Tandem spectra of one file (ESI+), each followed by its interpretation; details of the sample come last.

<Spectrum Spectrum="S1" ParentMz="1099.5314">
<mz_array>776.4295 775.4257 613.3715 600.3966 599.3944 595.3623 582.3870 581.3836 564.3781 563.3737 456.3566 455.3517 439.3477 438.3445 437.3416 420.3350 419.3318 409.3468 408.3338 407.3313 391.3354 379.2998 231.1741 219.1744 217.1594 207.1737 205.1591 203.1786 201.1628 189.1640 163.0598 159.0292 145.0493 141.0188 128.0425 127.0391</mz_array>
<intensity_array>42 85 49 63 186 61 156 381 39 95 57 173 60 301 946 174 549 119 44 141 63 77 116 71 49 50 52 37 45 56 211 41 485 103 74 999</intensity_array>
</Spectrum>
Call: Likely formula C54H82O23 ([M+H]+, ion C54H83O23+). Estimated probability 0.73. Retention time: 330 s.
Peaks: m/z 775.4257 C42H63O13+; m/z 455.3517 C30H47O3+; m/z 437.3416 C30H45O2+; m/z 419.3318 C30H43O+; m/z 409.3468 C29H45O+; m/z 407.3313 C29H43O+; m/z 391.3354 C29H43+; m/z 379.2998 C27H39O+; m/z 231.1741 C16H23O+; m/z 219.1744 C15H23O+; m/z 217.1594 C15H21O+; m/z 207.1737 C14H23O+; m/z 205.1591 C14H21O+; m/z 189.1640 C14H21+; m/z 163.0598 C6H11O5+; m/z 159.0292 C6H7O5+; m/z 145.0493 C6H9O4+; m/z 141.0188 C6H5O4+; m/z 127.0391 C6H7O3+
Ranked candidates for C54H82O23 [M+H]+: CC1=C(O)C(=O)CC(OC2CC(C)(C)CC3C4=CCC5C6(C)CCC(OC7OC(C(=O)O)C(O)C(O)C7OC7OC(CO)C(O)C(O)C7OC7OC(CO)C(O)C(O)C7O)C(C)(CO)C6CCC5(C)C4(C)CCC23C=O)O1 (in silico) (10%); something else (90%)

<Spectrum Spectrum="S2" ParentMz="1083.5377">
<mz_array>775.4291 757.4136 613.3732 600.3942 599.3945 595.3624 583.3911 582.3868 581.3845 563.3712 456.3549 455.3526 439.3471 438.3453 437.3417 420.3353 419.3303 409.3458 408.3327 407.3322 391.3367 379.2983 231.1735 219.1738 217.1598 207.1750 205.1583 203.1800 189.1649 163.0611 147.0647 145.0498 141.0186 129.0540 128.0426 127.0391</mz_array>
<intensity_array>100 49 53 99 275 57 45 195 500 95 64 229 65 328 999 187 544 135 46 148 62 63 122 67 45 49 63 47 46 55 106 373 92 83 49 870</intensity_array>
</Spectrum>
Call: Tentatively CC1=C(O)C(=O)CC(OC2CC(C)(C)CC3C4=CCC5C6(C)CCC(OC7OC(C(=O)O)C(O)C(O)C7OC7OC(CO)C(O)C(O)C7OC7OC(C)C(O)C(O)C7O)C(C)(CO)C6CCC5(C)C4(C)CCC23C=O)O1 or a related isomer (C54H82O22, [M+H]+). Class: Prenol lipids. Estimated probability 0.52. Retention time: 334 s.
Peaks: m/z 775.4291 C42H63O13+; m/z 613.3732 C36H53O8+; m/z 599.3945 C36H55O7+; m/z 455.3526 C30H47O3+; m/z 437.3417 C30H45O2+; m/z 419.3303 C30H43O+; m/z 409.3458 C29H45O+; m/z 407.3322 C29H43O+; m/z 391.3367 C29H43+; m/z 219.1738 C15H23O+; m/z 217.1598 C15H21O+; m/z 207.1750 C14H23O+; m/z 205.1583 C14H21O+; m/z 203.1800 C15H23+; m/z 189.1649 C14H21+; m/z 163.0611 C6H11O5+; m/z 147.0647 C6H11O4+; m/z 145.0498 C6H9O4+; m/z 141.0186 C6H5O4+; m/z 129.0540 C6H9O3+; m/z 127.0391 C6H7O3+
Ranked candidates: CC1=C(O)C(=O)CC(OC2CC(C)(C)CC3C4=CCC5C6(C)CCC(OC7OC(C(=O)O)C(O)C(O)C7OC7OC(CO)C(O)C(O)C7OC7OC(C)C(O)C(O)C7O)C(C)(CO)C6CCC5(C)C4(C)CCC23C=O)O1 as [M+H]+ (16%); CC1OC(OC2C(OC3C(OC4CCC5(C)C(CCC6(C)C5CC=C5C7CC(C)(COC8OC(CO)C(O)C(O)C8O)CC(=O)C7(C)CCC56C)C4(C)CO)OC(C(=O)O)C(O)C3O)OC(CO)C(O)C2O)C(O)C(O)C1O as [M+H-2H2O]+ (3%); something else (81%)

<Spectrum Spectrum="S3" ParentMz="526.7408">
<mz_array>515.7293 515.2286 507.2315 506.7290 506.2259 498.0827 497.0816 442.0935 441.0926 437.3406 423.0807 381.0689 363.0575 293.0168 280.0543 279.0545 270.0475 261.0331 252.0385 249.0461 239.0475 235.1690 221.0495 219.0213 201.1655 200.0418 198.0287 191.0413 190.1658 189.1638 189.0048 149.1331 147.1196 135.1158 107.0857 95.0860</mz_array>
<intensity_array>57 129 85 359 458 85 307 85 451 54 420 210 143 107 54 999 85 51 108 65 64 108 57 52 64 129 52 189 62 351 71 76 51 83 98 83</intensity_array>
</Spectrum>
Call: Low-mass fragments fit 149.1331 C11H17+, 107.0857 C8H11+, 95.0860 C7H11+. Retention time: 337 s.

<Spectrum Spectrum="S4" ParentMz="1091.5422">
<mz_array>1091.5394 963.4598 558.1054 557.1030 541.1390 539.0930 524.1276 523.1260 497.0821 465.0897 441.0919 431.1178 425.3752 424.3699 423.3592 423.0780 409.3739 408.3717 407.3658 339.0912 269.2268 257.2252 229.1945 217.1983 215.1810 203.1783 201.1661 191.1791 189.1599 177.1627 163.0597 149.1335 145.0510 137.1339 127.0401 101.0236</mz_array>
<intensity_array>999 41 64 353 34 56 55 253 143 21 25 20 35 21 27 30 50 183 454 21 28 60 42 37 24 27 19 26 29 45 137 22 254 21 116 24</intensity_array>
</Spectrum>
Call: [M+Na]+ of C54H84O21; probably Soyasaponin bg, CC1=C(O)C(=O)CC(OC2CC(C)(C)CC3C4=CCC5C6(C)CCC(OC7OC(C(=O)O)C(O)C(O)C7OC7OC(CO)C(O)C(O)C7OC7OC(C)C(O)C(O)C7O)C(C)(CO)C6CCC5(C)C4(C)CCC23C)O1 or a near isomer. Class: Prenol lipids. This scan alone may not settle the call. Estimated probability 0.74. Retention time: 370 s.
Peaks: m/z 1091.5394 C54H84NaO21+ (precursor); m/z 425.3752 C28H50NaO+; m/z 423.3592 C28H48NaO+; m/z 339.0912 C10H20NaO11+; m/z 269.2268 C20H29+; m/z 229.1945 C17H25+; m/z 191.1791 C14H23+; m/z 163.0597 C6H11O5+; m/z 149.1335 C11H17+; m/z 127.0401 C6H7O3+; m/z 101.0236 C4H5O3+
Ranked candidates for C54H84O21 [M+Na]+: Soyasaponin bg, CC1=C(O)C(=O)CC(OC2CC(C)(C)CC3C4=CCC5C6(C)CCC(OC7OC(C(=O)O)C(O)C(O)C7OC7OC(CO)C(O)C(O)C7OC7OC(C)C(O)C(O)C7O)C(C)(CO)C6CCC5(C)C4(C)CCC23C)O1 (74%); something else (26%)

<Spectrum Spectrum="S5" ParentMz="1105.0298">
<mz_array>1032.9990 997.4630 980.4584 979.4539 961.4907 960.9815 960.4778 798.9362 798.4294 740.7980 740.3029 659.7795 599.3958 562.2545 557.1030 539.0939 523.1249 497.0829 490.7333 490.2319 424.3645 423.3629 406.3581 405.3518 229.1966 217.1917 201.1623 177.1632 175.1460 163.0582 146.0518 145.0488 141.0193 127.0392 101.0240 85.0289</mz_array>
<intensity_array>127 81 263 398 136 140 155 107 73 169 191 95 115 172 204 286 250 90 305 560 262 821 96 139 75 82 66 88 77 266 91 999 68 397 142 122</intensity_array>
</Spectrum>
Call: Low-mass fragments fit 127.0392 C6H7O3+, 101.0240 C4H5O3+, 85.0289 C4H5O2+. Retention time: 360 s.

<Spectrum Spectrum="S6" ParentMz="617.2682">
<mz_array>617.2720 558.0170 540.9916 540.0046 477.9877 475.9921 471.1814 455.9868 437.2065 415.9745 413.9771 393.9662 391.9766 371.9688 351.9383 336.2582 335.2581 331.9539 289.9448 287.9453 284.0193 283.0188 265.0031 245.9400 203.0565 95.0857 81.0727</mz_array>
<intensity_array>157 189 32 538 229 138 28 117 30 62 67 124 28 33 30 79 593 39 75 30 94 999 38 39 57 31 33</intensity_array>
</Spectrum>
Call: Likely formula C27H47O12P ([M+Na]+, ion C27H47NaO12P+). Class: Glycerophospholipids. Estimated probability 0.98. Retention time: 373 s.
Peaks: m/z 617.2720 C27H47NaO12P+ (precursor); m/z 335.2581 C21H35O3+; m/z 283.0188 C6H13NaO9P+

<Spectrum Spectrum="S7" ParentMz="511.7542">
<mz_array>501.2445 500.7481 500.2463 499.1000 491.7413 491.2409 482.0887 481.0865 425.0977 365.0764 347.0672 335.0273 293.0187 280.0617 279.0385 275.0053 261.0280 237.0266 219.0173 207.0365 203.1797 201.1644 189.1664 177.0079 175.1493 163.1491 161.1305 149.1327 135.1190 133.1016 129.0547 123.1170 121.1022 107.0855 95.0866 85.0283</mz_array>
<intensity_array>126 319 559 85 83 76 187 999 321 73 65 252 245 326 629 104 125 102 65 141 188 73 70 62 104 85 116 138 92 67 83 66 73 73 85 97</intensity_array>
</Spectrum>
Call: Low-mass fragments fit 149.1327 C11H17+, 133.1016 C10H13+, 129.0547 C6H9O3+, 123.1170 C9H15+, 107.0855 C8H11+, 85.0283 C4H5O2+. Retention time: 347 s.

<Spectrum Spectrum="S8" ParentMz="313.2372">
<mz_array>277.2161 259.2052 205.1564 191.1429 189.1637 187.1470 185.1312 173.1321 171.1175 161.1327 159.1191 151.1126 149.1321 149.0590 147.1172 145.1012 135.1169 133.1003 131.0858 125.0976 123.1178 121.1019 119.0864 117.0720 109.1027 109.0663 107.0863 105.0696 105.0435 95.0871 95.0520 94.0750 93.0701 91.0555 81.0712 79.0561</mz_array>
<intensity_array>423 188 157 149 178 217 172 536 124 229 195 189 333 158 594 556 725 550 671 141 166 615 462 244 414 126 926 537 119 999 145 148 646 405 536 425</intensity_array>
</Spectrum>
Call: Composition C18H33O4+; not identified further. Estimated probability 1.00. Retention time: 362 s.
Peaks: m/z 277.2161 C18H29O2+ loss of 2 H2O; m/z 259.2052 C18H27O+ loss of 3 H2O; m/z 171.1175 C13H15+; m/z 161.1327 C12H17+; m/z 151.1126 C10H15O+; m/z 149.1321 C11H17+; m/z 149.0590 C9H9O2+; m/z 147.1172 C11H15+; m/z 145.1012 C11H13+; m/z 135.1169 C10H15+; m/z 131.0858 C10H11+; m/z 123.1178 C9H15+; m/z 121.1019 C9H13+; m/z 119.0864 C9H11+; m/z 107.0863 C8H11+; m/z 105.0696 C8H9+; m/z 93.0701 C7H9+

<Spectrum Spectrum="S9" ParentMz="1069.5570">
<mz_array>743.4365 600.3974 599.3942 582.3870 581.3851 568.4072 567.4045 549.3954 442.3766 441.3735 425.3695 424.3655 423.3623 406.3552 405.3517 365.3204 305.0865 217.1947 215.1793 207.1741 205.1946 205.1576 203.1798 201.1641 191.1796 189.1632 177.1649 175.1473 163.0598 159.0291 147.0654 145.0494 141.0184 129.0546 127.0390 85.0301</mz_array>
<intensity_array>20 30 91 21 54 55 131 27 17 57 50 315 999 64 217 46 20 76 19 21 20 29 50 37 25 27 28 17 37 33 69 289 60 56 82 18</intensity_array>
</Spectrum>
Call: [M+H]+ of C54H84O21; probably Soyasaponin bg, CC1=C(O)C(=O)CC(OC2CC(C)(C)CC3C4=CCC5C6(C)CCC(OC7OC(C(=O)O)C(O)C(O)C7OC7OC(CO)C(O)C(O)C7OC7OC(C)C(O)C(O)C7O)C(C)(CO)C6CCC5(C)C4(C)CCC23C)O1 or a near isomer. Estimated probability 0.72. Retention time: 365 s.
Peaks: m/z 599.3942 C36H55O7+; m/z 441.3735 C30H49O2+; m/z 423.3623 C30H47O+; m/z 405.3517 C30H45+; m/z 365.3204 C27H41+; m/z 217.1947 C16H25+; m/z 203.1798 C15H23+; m/z 147.0654 C6H11O4+; m/z 145.0494 C6H9O4+; m/z 141.0184 C6H5O4+; m/z 129.0546 C6H9O3+; m/z 127.0390 C6H7O3+
Ranked candidates for C54H84O21 [M+H]+: Soyasaponin bg, CC1=C(O)C(=O)CC(OC2CC(C)(C)CC3C4=CCC5C6(C)CCC(OC7OC(C(=O)O)C(O)C(O)C7OC7OC(CO)C(O)C(O)C7OC7OC(C)C(O)C(O)C7O)C(C)(CO)C6CCC5(C)C4(C)CCC23C)O1 (72%); something else (28%)

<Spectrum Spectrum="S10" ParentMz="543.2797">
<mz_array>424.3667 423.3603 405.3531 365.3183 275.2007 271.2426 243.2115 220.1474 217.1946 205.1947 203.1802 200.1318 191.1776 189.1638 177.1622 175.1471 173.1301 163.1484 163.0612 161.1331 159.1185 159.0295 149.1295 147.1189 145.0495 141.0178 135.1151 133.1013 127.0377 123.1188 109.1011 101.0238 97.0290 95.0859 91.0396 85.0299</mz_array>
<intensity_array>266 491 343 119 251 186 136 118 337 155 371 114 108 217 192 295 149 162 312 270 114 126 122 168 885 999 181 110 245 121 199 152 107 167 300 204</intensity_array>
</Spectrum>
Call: Best ion formula, uncertain: C27H43O11+. The call may need more than this one scan. Estimated probability 0.69. Retention time: 360 s.
Peaks: m/z 275.2007 C18H27O2+; m/z 271.2426 C20H31+; m/z 243.2115 C18H27+; m/z 217.1946 C16H25+; m/z 205.1947 C15H25+; m/z 203.1802 C15H23+; m/z 189.1638 C14H21+; m/z 163.1484 C12H19+; m/z 163.0612 C6H11O5+; m/z 161.1331 C12H17+; m/z 159.0295 C6H7O5+; m/z 145.0495 C6H9O4+; m/z 141.0178 C6H5O4+; m/z 133.1013 C10H13+; m/z 109.1011 C8H13+; m/z 101.0238 C4H5O3+; m/z 97.0290 C5H5O2+; m/z 95.0859 C7H11+; m/z 91.0396 C3H7O3+
Ranked candidates for C27H42O11 [M+H]+: Cortolone-3-glucuronide, CC12CC(OC3OC(C(=O)O)C(O)C(O)C3O)CCC1CCC1C2C(=O)CC2(C)C1CCC2(O)C(O)CO (18%); CC12CCC(OC3OC(C(=O)O)C(O)C(O)C3O)CC1CCC1C2C(=O)CC2(C)C1CCC2(O)C(O)CO (10%); something else (72%)

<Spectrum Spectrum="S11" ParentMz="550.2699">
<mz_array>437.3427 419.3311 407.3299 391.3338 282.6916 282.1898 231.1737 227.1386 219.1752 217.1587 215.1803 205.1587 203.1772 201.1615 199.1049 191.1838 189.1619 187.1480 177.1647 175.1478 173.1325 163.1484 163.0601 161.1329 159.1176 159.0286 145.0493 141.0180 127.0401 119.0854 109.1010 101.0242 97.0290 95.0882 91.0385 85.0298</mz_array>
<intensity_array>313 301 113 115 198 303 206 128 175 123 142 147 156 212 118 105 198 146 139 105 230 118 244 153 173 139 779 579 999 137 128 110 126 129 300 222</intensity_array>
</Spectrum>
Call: Low-mass fragments fit 173.1325 C13H17+, 163.1484 C12H19+, 161.1329 C12H17+, 119.0854 C9H11+, 109.1010 C8H13+, 97.0290 C5H5O2+, 91.0385 C3H7O3+. Retention time: 330 s.

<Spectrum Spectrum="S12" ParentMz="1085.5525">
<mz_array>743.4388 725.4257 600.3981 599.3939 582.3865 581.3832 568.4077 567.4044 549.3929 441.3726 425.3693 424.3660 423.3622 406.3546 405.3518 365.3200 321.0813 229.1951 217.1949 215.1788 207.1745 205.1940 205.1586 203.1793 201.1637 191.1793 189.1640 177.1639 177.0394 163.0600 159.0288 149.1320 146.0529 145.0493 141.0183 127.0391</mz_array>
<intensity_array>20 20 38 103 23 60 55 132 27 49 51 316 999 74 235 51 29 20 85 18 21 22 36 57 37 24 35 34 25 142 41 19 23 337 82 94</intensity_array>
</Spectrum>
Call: [M+H]+ of C54H84O22; probably CC1=C(O)C(=O)CC(OC2CC(C)(C)CC3C4=CCC5C6(C)CCC(OC7OC(C(=O)O)C(O)C(O)C7OC7OC(CO)C(O)C(O)C7OC7OC(CO)C(O)C(O)C7O)C(C)(CO)C6CCC5(C)C4(C)CCC23C)O1 or a near isomer. Class: Prenol lipids. Estimated probability 0.70. Retention time: 361 s.
Peaks: m/z 599.3939 C36H55O7+; m/z 441.3726 C30H49O2+; m/z 423.3622 C30H47O+; m/z 405.3518 C30H45+; m/z 365.3200 C27H41+; m/z 217.1949 C16H25+; m/z 203.1793 C15H23+; m/z 163.0600 C6H11O5+; m/z 159.0288 C6H7O5+; m/z 145.0493 C6H9O4+; m/z 141.0183 C6H5O4+; m/z 127.0391 C6H7O3+
Ranked candidates for C54H84O22 [M+H]+: CC1=C(O)C(=O)CC(OC2CC(C)(C)CC3C4=CCC5C6(C)CCC(OC7OC(C(=O)O)C(O)C(O)C7OC7OC(CO)C(O)C(O)C7OC7OC(CO)C(O)C(O)C7O)C(C)(CO)C6CCC5(C)C4(C)CCC23C)O1 (70%); CC1=C(O)C(=O)CC(OC23CCC(C)(C)CC2C2=CCC4C5(C)CCC(OC6OC(C(=O)O)C(O)C(O)C6OC6OC(CO)C(O)C(O)C6OC6OC(CO)C(O)C(O)C6O)C(C)(CO)C5CCC4(C)C2(C)CC3C)O1 (7%); something else (23%)

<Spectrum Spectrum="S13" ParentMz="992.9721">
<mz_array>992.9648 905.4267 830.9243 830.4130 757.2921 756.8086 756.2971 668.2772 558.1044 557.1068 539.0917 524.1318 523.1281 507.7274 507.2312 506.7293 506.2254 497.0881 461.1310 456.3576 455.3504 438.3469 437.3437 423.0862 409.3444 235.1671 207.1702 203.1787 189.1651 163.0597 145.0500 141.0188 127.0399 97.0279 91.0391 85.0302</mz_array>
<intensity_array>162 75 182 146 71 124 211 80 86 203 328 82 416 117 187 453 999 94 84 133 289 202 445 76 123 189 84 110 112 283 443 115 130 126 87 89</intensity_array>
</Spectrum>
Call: Low-mass fragments fit 145.0500 C6H9O4+, 141.0188 C6H5O4+, 91.0391 C3H7O3+. Retention time: 337 s.

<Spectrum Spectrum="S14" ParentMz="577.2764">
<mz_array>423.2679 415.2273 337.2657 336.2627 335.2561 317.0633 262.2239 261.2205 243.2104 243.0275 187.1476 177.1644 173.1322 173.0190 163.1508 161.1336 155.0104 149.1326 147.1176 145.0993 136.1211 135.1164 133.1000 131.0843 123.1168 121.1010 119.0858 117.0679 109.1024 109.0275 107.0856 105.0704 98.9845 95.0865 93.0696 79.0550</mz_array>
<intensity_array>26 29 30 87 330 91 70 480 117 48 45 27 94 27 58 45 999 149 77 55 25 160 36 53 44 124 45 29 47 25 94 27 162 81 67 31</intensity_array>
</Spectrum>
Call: Best ion formula, uncertain: C27H46O11P+. Estimated probability 0.78. Retention time: 379 s.
Peaks: m/z 317.0633 C9H18O10P+; m/z 243.2104 C18H27+; m/z 243.0275 C6H12O8P+; m/z 187.1476 C14H19+; m/z 173.1322 C13H17+; m/z 161.1336 C12H17+; m/z 155.0104 C3H8O5P+; m/z 149.1326 C11H17+; m/z 147.1176 C11H15+; m/z 135.1164 C10H15+; m/z 123.1168 C9H15+; m/z 121.1010 C9H13+; m/z 119.0858 C9H11+; m/z 107.0856 C8H11+; m/z 98.9845 H4O4P+; m/z 95.0865 C7H11+; m/z 93.0696 C7H9+

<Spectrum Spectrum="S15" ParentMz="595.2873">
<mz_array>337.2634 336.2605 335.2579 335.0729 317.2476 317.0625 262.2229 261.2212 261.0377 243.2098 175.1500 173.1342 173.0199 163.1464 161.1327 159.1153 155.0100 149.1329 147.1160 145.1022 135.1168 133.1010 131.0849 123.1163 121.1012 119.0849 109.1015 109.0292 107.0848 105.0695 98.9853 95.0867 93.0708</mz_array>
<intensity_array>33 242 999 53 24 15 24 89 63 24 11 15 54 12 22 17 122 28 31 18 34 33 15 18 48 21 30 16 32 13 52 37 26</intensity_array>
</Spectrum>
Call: Likely the lipid LPI 18:3 (C27H47O12P, [M+H]+). Estimated probability 0.78. Retention time: 379 s.
Peaks: m/z 335.2579 C21H35O3+; m/z 335.0729 C9H20O11P+; m/z 261.2212 C18H29O+; m/z 261.0377 C6H14O9P+; m/z 155.0100 C3H8O5P+; m/z 121.1012 C9H13+

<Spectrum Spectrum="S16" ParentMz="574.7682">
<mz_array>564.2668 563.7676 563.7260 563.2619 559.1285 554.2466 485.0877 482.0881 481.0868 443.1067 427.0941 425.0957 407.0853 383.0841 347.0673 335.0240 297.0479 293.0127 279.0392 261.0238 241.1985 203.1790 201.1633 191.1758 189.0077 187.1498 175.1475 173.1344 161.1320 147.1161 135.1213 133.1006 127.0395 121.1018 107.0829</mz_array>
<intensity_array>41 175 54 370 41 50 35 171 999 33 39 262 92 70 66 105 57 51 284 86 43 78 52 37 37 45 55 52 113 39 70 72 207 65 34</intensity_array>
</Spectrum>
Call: Low-mass fragments fit 161.1320 C12H17+, 127.0395 C6H7O3+, 121.1018 C9H13+. Retention time: 367 s.

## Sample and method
Source given for the study: food metagenome
Acquired on: maXis
Food type: Lima_beans_dry_cooked_NS_as_to_fat_added_in_cooking
Setting: food
Material: baby lima beans
Method: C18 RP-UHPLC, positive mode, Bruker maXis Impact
Extract: ethanol
Data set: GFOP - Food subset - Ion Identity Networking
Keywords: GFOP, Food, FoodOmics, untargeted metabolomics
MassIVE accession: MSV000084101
